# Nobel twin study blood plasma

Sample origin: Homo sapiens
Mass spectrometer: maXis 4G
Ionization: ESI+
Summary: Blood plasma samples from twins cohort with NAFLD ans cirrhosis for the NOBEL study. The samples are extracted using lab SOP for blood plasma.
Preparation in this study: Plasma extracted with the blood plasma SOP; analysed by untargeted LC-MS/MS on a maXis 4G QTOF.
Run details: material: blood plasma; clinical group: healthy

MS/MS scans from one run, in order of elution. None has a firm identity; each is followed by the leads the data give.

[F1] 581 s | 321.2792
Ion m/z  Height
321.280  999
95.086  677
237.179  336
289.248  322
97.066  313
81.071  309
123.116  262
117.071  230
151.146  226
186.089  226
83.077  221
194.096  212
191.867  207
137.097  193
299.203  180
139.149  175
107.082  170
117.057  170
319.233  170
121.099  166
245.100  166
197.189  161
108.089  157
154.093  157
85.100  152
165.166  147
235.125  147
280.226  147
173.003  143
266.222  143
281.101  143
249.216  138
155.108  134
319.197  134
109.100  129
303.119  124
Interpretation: [M+H]+ of C21H36O2; best candidate, uncertain: pregnanediol, CC(O)C1CCC2C3CCC4CC(O)CCC4(C)C3CCC12C. Some main peaks are unassigned, so the spectrum may be mixed.

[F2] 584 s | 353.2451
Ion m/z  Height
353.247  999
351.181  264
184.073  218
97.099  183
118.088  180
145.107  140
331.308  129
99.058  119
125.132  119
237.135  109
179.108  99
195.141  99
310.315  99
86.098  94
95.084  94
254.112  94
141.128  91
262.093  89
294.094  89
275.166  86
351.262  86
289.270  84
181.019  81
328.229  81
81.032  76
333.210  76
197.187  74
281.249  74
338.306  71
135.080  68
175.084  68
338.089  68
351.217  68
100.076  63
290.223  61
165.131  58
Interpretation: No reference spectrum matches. Formula: undetermined. By mass alone: 141.128 C9H17O+, 125.132 C9H17+.

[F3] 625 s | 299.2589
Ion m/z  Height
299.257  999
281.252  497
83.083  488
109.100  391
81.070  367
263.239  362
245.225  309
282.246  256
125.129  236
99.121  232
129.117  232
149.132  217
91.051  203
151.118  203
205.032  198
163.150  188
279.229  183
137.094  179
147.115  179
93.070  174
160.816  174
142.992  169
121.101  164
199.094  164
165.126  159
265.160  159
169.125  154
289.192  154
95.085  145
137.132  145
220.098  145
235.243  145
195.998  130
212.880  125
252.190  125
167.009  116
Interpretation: The ion is C18H35O3+.
